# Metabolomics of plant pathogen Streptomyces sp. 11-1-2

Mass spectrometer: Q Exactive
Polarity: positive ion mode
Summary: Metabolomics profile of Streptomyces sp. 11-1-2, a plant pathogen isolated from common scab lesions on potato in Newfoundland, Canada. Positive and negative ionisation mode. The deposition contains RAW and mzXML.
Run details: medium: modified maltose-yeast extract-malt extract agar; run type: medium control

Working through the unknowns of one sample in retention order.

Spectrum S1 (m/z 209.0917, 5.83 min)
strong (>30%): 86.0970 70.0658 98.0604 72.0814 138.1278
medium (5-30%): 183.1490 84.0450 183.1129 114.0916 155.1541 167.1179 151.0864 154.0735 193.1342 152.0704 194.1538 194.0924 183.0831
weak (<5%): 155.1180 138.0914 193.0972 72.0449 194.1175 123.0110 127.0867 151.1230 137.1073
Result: Ion formula probably C10H13N2O3+.

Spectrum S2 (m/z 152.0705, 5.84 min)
strong (>30%): 108.0528 135.0441 [C8H7O2+ loss of NH3] 95.0132 [C5H3O2+ loss of C3H7N] 107.0495 [C7H7O+ loss of CH3NO] 79.0548 [C6H7+ loss of C2H3NO2]
medium (5-30%): 111.0443 [C6H7O2+ loss of C2H3N] 85.0289 [C4H5O2+ loss of C4H5N] 95.0496 [C6H7O+ loss of C2H3NO] 110.0351
weak (<5%): 125.0710 107.0858 71.0134 93.0337 135.0918
Result: Ion formula C8H10NO2+; adduct and structure open.

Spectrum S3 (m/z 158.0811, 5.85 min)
strong (>30%): 130.0652 98.0604 [C5H8NO+ loss of C2H4O2] 140.0705 [C7H10NO2+ loss of H2O] 158.0811 [C7H12NO3+ (precursor)] 113.0600 [C6H9O2+ loss of CH3NO] 112.0760 [C6H10NO+ loss of CH2O2] 74.0243 [C2H4NO2+ loss of C5H8O] 95.0496 [C6H7O+ loss of CH5NO2] 86.0606 [C4H8NO+ loss of C3H4O2]
medium (5-30%): 140.0340 84.0449 [C4H6NO+ loss of C3H6O2] 112.0397 [C5H6NO2+ loss of C2H6O] 114.0375 130.0860 [C6H12NO2+ loss of CO] 116.0709 [C5H10NO2+ loss of C2H2O] 70.0658 [C4H8N+ loss of C3H4O3] 112.1123 102.0554 [C4H8NO2+ loss of C3H4O] 125.0023 84.0812 [C5H10N+ loss of C2H2O3] 116.0345 [C4H6NO3+ loss of C3H6] 94.0654 [C6H8N+ loss of CH2O2 + H2O] 96.0447 [C5H6NO+ loss of C2H6O2] 85.0654 [C5H9O+ loss of C2H3NO2] 122.0600 [C7H8NO+ loss of 2 H2O] 71.0497 [C4H7O+ loss of C3H5NO2] 73.0289 [C3H5O2+ loss of C4H7NO]
weak (<5%): 97.0649 [C6H9O+ loss of CH3NO2]
Result: Ion formula C7H12NO3+; adduct and structure open.

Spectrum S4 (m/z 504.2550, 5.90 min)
strong (>30%): 229.1544 [C11H21N2O3+] 116.0708 [C5H10NO2+] 86.0969 [C5H12N+]
medium (5-30%): 70.0657 [C4H8N+] 260.1600 [C11H22N3O4+] 132.1022 [C6H14NO2+] 229.1751 493.6501 143.1192
weak (<5%): 276.2399 274.7623 90.0823 163.9885 210.0672 [C12H8N3O+] 75.0458
Result: Ion formula probably C22H38N3O10+.

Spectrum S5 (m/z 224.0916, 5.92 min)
strong (>30%): 224.0905 [C11H14NO4+ (precursor)] 121.0844 182.0810 [C9H12NO3+ loss of C2H2O] 120.0810 [C8H10N+] 194.0810 [C10H12NO3+ loss of CH2O] 164.0705 [C9H10NO2+ loss of C2H4O2] 167.0899
medium (5-30%): 201.0189 136.0756 [C8H10NO+ loss of C3H4O3] 206.1166 124.0758 [C7H10NO+] 219.0285 96.0447 [C5H6NO+] 138.0550 [C7H8NO2+ loss of C4H6O2] 166.0867 [C9H12NO2+ loss of C2H2O2] 206.0813 [C11H12NO3+ loss of H2O] 206.1546 112.0378 152.0706 [C8H10NO2+ loss of C3H4O2] 146.0599 [C9H8NO+ loss of C2H6O3] 180.0655 [C9H10NO3+ loss of C2H4O] 178.1056 178.0865 [C10H12NO2+ loss of CH2O2] 135.0555 94.0656 [C6H8N+] 150.0550 [C8H8NO2+ loss of C3H6O2] 126.0552 [C6H8NO2+ loss of C5H6O2] 118.0655 [C8H8N+]
Result: Likely formula C11H13NO4 ([M+H]+, ion C11H14NO4+).

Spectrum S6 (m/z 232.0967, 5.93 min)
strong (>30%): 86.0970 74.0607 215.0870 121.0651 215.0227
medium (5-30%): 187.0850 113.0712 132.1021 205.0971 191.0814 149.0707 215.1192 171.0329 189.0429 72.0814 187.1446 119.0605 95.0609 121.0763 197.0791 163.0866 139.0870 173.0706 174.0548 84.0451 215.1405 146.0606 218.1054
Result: Ion formula probably C13H14NO3+. Some main peaks are unassigned, so the spectrum may be mixed.

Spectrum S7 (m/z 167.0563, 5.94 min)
strong (>30%): 167.0564 [C6H7N4O2+ (precursor)] 110.0352 [C4H4N3O+ loss of C2H3NO]
medium (5-30%): 125.0711 121.0844 128.0455 [C4H6N3O2+ loss of C2HN] 108.0447
weak (<5%): 125.0601 80.0500 [C5H6N+ loss of CHN3O2] 93.0704 143.9271 149.0598 120.0810 82.0406 107.9063
Result: Tentatively 1-Methylxanthine, Cn1c(=O)[nH]c2nc[nH]c2c1=O (C6H6N4O2, [M+H]+). Likely class: Imidazopyrimidines.
Ranked candidates for C6H6N4O2 [M+H]+: 70% 1-Methylxanthine, Cn1c(=O)[nH]c2nc[nH]c2c1=O; 30% not listed

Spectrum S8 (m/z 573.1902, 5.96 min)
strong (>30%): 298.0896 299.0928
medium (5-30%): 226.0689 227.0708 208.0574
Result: Ranked ion formulas (unconfirmed): C22H34N2NaO14+ (score 0.14, explains 84%).

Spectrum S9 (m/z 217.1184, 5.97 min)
strong (>30%): 120.0810 [C8H10N+ loss of CH7NO4] 72.0815 [C4H10N+]
medium (5-30%): 86.0970 [C5H12N+] 201.1033 201.0184 132.1022 [C6H14NO2+ loss of C3H3NO2] 159.1169 201.1634 191.0813 160.0863 107.0861 [C8H11+] 74.0607 [C3H8NO+] 173.1288 [C8H17N2O2+ loss of CO2] 173.0710 151.0754 191.1177 105.0704 [C8H9+] 145.1009 91.0546 [C7H7+] 119.0854 146.0597 [C9H8NO+ loss of H9NO3] 161.1320 109.1012 [C8H13+] 93.0700 [C7H9+] 121.1010 147.0547 [C8H7N2O+ loss of CH10O3]
weak (<5%): 133.1010 81.0704 [C6H9+]
Result: Ion formula probably C9H17N2O4+. Likely class: Carboxylic acids and derivatives.

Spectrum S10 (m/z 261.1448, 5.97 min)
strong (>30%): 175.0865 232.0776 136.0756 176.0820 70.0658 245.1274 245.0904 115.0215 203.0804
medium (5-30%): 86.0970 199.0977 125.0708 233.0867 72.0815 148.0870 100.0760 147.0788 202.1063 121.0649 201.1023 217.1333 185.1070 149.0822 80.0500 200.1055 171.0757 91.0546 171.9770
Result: Low-mass fragments fit 149.0822 C7H9N4+, 148.0870 C8H10N3+, 125.0708 C6H9N2O+, 121.0649 C8H9O+, 100.0760 C5H10NO+, 91.0546 C7H7+, 86.0970 C5H12N+, 80.0500 C5H6N+. Commonly read as 86.0970 (leucine or isoleucine immonium), though other structures fit.

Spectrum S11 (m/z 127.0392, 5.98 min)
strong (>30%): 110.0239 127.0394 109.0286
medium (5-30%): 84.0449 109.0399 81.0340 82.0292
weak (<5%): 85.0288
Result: Ion formula C6H7O3+; adduct and structure open.

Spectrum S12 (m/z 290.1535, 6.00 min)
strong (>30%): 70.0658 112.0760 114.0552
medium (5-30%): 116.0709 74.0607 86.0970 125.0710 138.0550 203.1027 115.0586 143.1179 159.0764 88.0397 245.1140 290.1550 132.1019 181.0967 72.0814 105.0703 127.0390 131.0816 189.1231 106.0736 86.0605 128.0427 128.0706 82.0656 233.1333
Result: Low-mass fragments fit 159.0764 C6H11N2O3+, 143.1179 C7H15N2O+, 132.1019 C6H14NO2+, 131.0816 C5H11N2O2+, 128.0706 C6H10NO2+, 127.0390 C6H7O3+, 125.0710 C6H9N2O+, 116.0709 C5H10NO2+, 114.0552 C5H8NO2+, 112.0760 C6H10NO+, 105.0703 C8H9+, 88.0397 C3H6NO2+, 86.0970 C5H12N+, 86.0605 C4H8NO+, 82.0656 C5H8N+. Commonly read as 86.0970 (leucine or isoleucine immonium), though other structures fit.

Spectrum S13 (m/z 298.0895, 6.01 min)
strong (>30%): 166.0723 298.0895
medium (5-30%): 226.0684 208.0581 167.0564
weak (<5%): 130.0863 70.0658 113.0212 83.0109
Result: Ion formula C11H17NNaO7+; adduct and structure open. Another ion of the same compound would help confirm this.

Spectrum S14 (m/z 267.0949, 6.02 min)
strong (>30%): 136.0618
medium (5-30%): 240.1035 181.0666 180.0631 [C7H11NNaO3+ loss of C3H5NO2]
weak (<5%): 148.0369
Result: Likely formula C10H16N2O5 ([M+Na]+, ion C10H16N2NaO5+). Another ion of the same compound would help confirm this.

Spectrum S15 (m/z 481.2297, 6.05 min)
strong (>30%): 70.0658 [C4H8N+] 166.0863 [C9H12NO2+] 112.0759 [C6H10NO+] 237.1237 [C12H17N2O3+] 120.0810 [C8H10N+] 116.0709 [C5H10NO2+]
medium (5-30%): 245.1140 [C10H17N2O5+] 203.1030 [C8H15N2O4+] 114.0551 [C5H8NO2+] 88.0402 [C3H6NO2+] 86.0609 [C4H8NO+] 191.1186 [C11H15N2O+] 181.0976 [C9H13N2O2+] 217.1190 [C9H17N2O4+] 227.1039 [C10H15N2O4+] 128.0713 [C6H10NO2+] 82.0662 [C5H8N+]
weak (<5%): 294.3281 342.1286 97.0675 145.8692
Result: Ion formula probably C22H33N4O8+.

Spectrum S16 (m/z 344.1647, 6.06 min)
strong (>30%): 70.0658 [C4H8N+] 231.0973
medium (5-30%): 213.1232 [C10H17N2O3+] 104.0532 [C4H10NS+] 247.1109 [C10H19N2O3S+ loss of C5H7NO] 116.0709 [C5H10NO2+] 229.1008 [C10H17N2O2S+] 201.1053 [C9H17N2OS+] 86.0970 [C5H12N+] 181.0977 [C9H13N2O2+]
weak (<5%): 72.0817 [C4H10N+] 111.0811 84.0816
Result: Tentatively Met-Pro-Pro, CSCCC(N)C(=O)N1CCCC1C(=O)N1CCCC1C(=O)O or a related isomer (C15H25N3O4S, [M+H]+). Likely class: Polypeptides.
Ranked candidates for C15H25N3O4S [M+H]+: 43% Met-Pro-Pro, CSCCC(N)C(=O)N1CCCC1C(=O)N1CCCC1C(=O)O; 57% not listed

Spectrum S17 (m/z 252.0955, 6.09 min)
strong (>30%): 112.0372 [C3H7NNaO2+] 252.0959 [C9H15N3NaO4+ (precursor)]
medium (5-30%): 224.1005 [C8H15N3NaO3+ loss of CO] 235.0688 [C9H12N2NaO4+ loss of NH3] 207.0740 [C8H12N2NaO3+ loss of CH3NO] 181.0971 [C9H13N2O2+ loss of H2NNaO2] 136.0619 70.0658 [C4H8N+] 135.0529 [C5H8N2NaO+] 234.1244 234.1137
weak (<5%): 92.0475
Result: Ion formula probably C9H15N3NaO4+. Another ion of the same compound would help confirm this.

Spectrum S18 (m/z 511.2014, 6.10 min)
strong (>30%): 267.0950 [C10H16N2NaO5+] 239.1001 [C9H16N2NaO4+]
medium (5-30%): 180.0630 [C7H11NNaO3+]
weak (<5%): 138.0528 163.0843
Result: Ion formula probably C20H32N4NaO10+.

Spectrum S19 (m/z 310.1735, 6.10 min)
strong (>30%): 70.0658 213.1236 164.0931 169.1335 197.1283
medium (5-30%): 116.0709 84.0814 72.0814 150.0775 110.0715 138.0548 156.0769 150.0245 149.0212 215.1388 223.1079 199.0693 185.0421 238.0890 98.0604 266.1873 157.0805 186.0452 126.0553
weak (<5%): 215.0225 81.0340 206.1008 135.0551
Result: Low-mass fragments fit 169.1335 C9H17N2O+, 164.0931 C7H10N5+, 156.0769 C6H10N3O2+, 150.0775 C6H8N5+, 126.0553 C6H8NO2+, 116.0709 C5H10NO2+, 110.0715 C5H8N3+, 98.0604 C5H8NO+, 84.0814 C5H10N+. Commonly read as 110.0715 (histidine immonium), 84.0814 (lysine or pipecolate immonium), though other structures fit.
